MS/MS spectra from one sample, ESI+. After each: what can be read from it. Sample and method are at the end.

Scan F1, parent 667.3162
peaks = [(158.118,109,"C8H16NO2+"),(226.952,146),(254.113,102,"C11H16N3O4+"),(362.930,151),(383.282,104),(420.230,102),(422.241,104,"C25H32N3O3+"),(441.262,100),(465.227,171),(466.226,100,"C27H32NO6+"),(483.137,97),(483.220,100),(488.384,118),(489.229,116),(492.227,204),(493.809,97),(503.246,215),(506.835,123),(521.287,102),(522.297,144),(549.292,255),(565.273,153,"C35H37N2O5+"),(565.977,102),(566.287,275),(566.341,102),(567.292,261,"C34H39N4O4+"),(575.260,176),(576.268,192),(593.281,243,"C35H37N4O5+ (loss of C3H6O2)"),(594.272,130),(599.334,102),(615.501,104),(638.490,104),(649.302,146,"C38H41N4O6+ (loss of H2O)"),(665.377,160),(667.313,1000,"precursor")]
Annotation: C38H43N4O7+; most likely C38H42N4O7 as [M+H]+. No structure assigned. This scan alone may not settle the call. RT 10.0 min.
Candidates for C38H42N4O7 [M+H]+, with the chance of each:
  C=Cc1c(C)c2cc3nc(c4c5nc(cc6[nH]c(cc1[nH]2)c(C)c6CC)C(C)=C5C(=O)OC4(O)C(=O)OCC)C(CCC(=O)OCC)C3C (0.32)
  COC(=O)CCC1=C(C)C2=NC1=CC1=NC(=Cc3[nH]c(c(=C(C)O)c3C)=CC3=NC(=C2)C(CCC(=O)OC)=C3C)C(C)=C1CCC(=O)OC (0.04)
  CCOC(=O)CC(O)=c1c(C)c2[nH]c1=CC1=NC(=CC3=NC(=CC4=NC(=C2)C(C)=C4CCC(=O)OC)C(CCC(=O)OC)=C3C)C(C)=C1C (0.03)
  other (0.61)

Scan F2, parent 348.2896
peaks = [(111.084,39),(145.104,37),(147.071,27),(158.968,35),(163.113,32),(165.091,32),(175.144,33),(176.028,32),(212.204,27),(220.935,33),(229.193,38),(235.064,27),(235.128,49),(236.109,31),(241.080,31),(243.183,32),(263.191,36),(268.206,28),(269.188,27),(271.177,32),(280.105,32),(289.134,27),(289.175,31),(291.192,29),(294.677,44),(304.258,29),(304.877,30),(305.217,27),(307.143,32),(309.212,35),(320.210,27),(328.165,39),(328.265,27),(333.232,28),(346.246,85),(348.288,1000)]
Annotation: Ion formula probably C20H39NNaO2+. This ion alone may not settle the call. RT 7.3 min.

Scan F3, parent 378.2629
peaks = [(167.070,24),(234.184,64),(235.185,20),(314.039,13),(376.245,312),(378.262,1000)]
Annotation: Ion formula probably C20H37NNaO4+. RT 4.8 min.

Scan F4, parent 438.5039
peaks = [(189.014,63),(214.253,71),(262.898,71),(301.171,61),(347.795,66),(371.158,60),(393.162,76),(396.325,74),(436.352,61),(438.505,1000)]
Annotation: Ion formula probably C30H64N+. This scan alone may not settle the call. RT 10.6 min.

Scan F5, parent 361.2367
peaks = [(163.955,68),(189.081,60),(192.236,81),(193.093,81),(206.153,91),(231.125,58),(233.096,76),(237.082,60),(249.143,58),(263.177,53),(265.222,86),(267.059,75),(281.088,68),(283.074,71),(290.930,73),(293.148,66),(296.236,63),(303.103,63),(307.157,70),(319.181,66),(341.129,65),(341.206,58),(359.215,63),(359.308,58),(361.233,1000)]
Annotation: Ion formula probably C22H33O4+. This scan alone may not settle the call. RT 6.3 min.

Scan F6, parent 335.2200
peaks = [(135.078,330,"C7H12NaO+"),(136.083,47),(206.128,1000),(207.099,55,"C10H16NaO3+"),(207.131,129),(238.120,42),(247.132,76,"C13H20NaO3+ (loss of C5H12O)"),(333.200,62),(335.218,185,"precursor")]
Annotation: C18H32NaO4+; most likely C18H32O4 as [M+Na]+. No structure assigned. RT 6.2 min.

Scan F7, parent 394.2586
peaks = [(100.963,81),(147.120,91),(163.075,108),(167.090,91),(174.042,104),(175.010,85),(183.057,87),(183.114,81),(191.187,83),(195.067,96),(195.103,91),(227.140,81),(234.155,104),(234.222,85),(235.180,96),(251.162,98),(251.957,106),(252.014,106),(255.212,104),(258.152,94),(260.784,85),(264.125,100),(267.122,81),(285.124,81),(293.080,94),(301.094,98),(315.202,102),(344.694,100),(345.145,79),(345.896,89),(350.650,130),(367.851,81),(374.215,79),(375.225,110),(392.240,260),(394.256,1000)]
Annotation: Ion formula probably C20H37NNaO5+. This ion alone may not settle the call. RT 3.3 min.

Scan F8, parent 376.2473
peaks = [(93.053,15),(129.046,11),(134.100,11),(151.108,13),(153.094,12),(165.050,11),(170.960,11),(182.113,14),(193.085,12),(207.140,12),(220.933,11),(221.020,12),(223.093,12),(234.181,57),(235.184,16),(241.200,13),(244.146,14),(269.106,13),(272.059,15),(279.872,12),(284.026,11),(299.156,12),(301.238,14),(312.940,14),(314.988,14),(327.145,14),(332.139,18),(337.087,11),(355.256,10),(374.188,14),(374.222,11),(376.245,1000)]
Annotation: Ion formula probably C20H35NNaO4+. This ion alone may not settle the call. RT 4.5 min.

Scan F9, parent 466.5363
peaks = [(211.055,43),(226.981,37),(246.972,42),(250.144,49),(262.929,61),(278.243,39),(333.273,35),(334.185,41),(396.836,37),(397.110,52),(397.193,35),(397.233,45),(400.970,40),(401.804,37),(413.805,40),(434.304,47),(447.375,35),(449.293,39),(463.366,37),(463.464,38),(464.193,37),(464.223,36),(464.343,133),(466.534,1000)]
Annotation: Ion formula probably C32H68N+. This scan alone may not settle the call. RT 9.7 min.

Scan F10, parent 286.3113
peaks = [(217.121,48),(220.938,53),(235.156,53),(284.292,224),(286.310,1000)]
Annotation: Ion formula C18H40NO+; adduct and structure open. This scan alone may not settle the call. RT 9.3 min.

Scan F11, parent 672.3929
peaks = [(212.012,88),(242.925,52),(265.180,70,"C16H25O3+"),(277.924,50),(335.128,164,"C21H19O4+"),(357.142,55),(360.250,1000),(361.249,219),(362.258,57,"C24H32N3+"),(389.098,67,"C18H17N2O8+"),(413.249,76),(471.186,52),(475.095,65),(477.115,90),(503.243,55,"C26H35N2O8+"),(559.273,55),(572.030,57),(588.295,53,"C30H42N3O9+ (loss of C6H12)"),(604.799,69),(621.158,53),(629.265,53),(636.706,60)]
Annotation: Ion formula probably C36H54N3O9+. This scan alone may not settle the call. RT 6.6 min.
Candidates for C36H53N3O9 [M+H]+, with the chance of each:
  palmyramide A, CCCC1OC(=O)C(C(C)C)N=C(O)C(C(C)C)N(C)C(=O)C2CCCN2C(=O)C(Cc2ccccc2)OC(=O)C(C)OC(=O)C1(C)C (0.28)
  other (0.72)

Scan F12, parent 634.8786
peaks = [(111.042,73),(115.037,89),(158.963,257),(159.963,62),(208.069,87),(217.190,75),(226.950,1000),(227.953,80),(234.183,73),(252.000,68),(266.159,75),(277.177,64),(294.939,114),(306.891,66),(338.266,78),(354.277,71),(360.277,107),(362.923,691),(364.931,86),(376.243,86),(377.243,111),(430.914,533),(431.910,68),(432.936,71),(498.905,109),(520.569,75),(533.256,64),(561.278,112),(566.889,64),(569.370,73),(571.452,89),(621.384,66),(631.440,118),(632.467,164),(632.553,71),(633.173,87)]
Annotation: Reads as inorganic or metal-containing ion. RT 11.2 min.

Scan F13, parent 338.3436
peaks = [(70.939,72),(93.072,50),(95.085,49,"C7H11+"),(97.065,52,"C6H9O+"),(109.102,68,"C8H13+"),(111.079,60,"C7H11O+"),(111.094,49),(114.088,67),(123.113,60),(135.117,111,"C10H15+"),(140.110,55),(142.121,107,"C8H16NO+"),(149.135,54),(150.133,49),(151.149,62,"C11H19+"),(153.128,56,"C10H17O+"),(156.135,52),(163.151,61),(167.174,47),(170.154,99,"C10H20NO+"),(184.896,55),(209.189,52,"C14H25O+"),(213.213,47),(219.212,46),(223.204,51,"C15H27O+"),(226.222,118),(240.231,56,"C15H30NO+ (loss of C7H14)"),(254.253,58),(268.274,46),(296.331,46,"C20H42N+ (loss of C2H2O)"),(303.304,142,"C22H39+ (loss of H2O + NH3)"),(304.304,52),(321.316,218,"C22H41O+ (loss of NH3)"),(322.312,135,"C21H40NO+ (loss of CH4)"),(323.311,63),(338.340,1000,"precursor")]
Annotation: Ion formula probably C22H44NO+. RT 10.3 min.

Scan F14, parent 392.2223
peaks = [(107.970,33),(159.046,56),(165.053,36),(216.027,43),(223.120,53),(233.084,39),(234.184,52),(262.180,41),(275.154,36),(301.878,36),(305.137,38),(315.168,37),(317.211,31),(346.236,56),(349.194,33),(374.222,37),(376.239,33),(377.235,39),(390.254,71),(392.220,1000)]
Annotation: Ion formula probably C20H35KNO4+. This ion alone may not settle the call. RT 5.3 min.

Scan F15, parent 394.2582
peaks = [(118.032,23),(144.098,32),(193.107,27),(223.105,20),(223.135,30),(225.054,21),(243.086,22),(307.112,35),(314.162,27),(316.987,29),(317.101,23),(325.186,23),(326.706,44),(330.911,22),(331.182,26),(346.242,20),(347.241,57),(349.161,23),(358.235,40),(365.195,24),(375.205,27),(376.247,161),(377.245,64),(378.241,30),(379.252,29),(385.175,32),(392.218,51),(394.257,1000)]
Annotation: Ion formula probably C20H37NNaO5+. This ion alone may not settle the call. RT 3.6 min.

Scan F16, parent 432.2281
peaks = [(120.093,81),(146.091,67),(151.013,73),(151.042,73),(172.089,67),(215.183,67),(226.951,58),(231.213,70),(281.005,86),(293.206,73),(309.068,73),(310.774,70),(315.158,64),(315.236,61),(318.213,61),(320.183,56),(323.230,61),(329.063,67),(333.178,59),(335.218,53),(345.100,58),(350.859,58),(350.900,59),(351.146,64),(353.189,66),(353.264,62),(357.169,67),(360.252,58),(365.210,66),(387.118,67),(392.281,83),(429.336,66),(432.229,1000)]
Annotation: Ion formula probably C23H36ClNNaO3+. This ion alone may not settle the call. RT 6.4 min.

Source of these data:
Species: Cyanobacteria
Mass spectrometer: maXis
Preparation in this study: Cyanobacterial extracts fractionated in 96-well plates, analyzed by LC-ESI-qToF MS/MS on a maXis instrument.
Method: LC-ESI-qToF MS/MS, maXis
Data set: Cyanobacteria
